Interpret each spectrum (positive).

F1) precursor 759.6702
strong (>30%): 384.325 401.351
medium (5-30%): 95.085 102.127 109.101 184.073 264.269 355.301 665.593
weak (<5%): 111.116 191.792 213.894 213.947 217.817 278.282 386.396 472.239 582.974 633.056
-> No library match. Formula: undetermined. Fragments with one fitting formula: 109.101 C8H13+, 102.127 C6H16N+, 95.085 C7H11+. tR 1798 s.

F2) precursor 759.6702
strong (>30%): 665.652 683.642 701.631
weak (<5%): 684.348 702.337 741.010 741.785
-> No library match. Formula candidates: C44H92N2O5P+ 0.17. tR 1798 s.

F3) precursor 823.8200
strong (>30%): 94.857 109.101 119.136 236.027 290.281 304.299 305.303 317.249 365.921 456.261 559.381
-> Tentatively the lipid Cer 52:1;O3 (C52H103NO4, [M+NH4]+). tR 1798 s.

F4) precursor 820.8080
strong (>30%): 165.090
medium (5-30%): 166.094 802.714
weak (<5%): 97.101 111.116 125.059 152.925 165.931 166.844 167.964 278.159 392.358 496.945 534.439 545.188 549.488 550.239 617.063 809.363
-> Composition C53H106NO4+; not identified further. This scan alone may not settle the call. (p = 0.91). tR 1800 s.
Peak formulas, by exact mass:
  165.090 C10H13O2+

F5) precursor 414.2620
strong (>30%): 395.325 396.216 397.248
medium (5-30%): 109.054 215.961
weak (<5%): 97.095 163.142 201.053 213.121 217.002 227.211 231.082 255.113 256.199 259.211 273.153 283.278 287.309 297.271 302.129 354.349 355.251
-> Composition C25H36NO4+; not identified further. This scan alone may not settle the call. Much of the strong signal is not assigned to this ion. tR 1800 s.

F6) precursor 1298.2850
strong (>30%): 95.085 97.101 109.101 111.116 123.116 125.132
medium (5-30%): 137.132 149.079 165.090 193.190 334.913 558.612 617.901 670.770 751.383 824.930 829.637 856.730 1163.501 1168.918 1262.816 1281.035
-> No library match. Formula: undetermined. Fragments with one fitting formula: 137.132 C10H17+, 125.132 C9H17+, 123.116 C9H15+, 111.116 C8H15+, 109.101 C8H13+, 97.101 C7H13+, 95.085 C7H11+. tR 1800 s.

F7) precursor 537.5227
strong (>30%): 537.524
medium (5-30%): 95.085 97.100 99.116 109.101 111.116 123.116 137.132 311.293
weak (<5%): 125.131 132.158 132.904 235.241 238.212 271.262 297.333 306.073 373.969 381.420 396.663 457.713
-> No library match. Formula candidates: C35H69O3+ 0.74. The first would be C35H68O3 as [M+H]+. Assuming C35H69O3+: main product ions: 311.293 C20H39O2+, 271.262 C17H35O2+, 235.241 C17H31+, 137.132 C10H17+, 125.131 C9H17+, 123.116 C9H15+, 111.116 C8H15+, 109.101 C8H13+, 99.116 C7H15+, 97.100 C7H13+, 95.085 C7H11+. tR 1802 s.

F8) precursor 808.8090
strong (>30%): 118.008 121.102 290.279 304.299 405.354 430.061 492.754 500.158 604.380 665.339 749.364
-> Ion formula probably C52H106NO4+. tR 1802 s.

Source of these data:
Source given for the study: soil microbial community
Instrument: LTQ Orbitrap Velos Pro
Study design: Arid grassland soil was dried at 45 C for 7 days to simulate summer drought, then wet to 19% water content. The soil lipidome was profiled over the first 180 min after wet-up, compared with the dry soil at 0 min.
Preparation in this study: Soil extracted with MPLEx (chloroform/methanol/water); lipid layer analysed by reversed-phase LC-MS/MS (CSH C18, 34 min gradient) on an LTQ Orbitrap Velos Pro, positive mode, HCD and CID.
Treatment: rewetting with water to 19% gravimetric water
Time: 90 min after wet-up
Material: arid grassland soil
Method: LC-MS/MS positive mode, reversed-phase lipidomics
Title: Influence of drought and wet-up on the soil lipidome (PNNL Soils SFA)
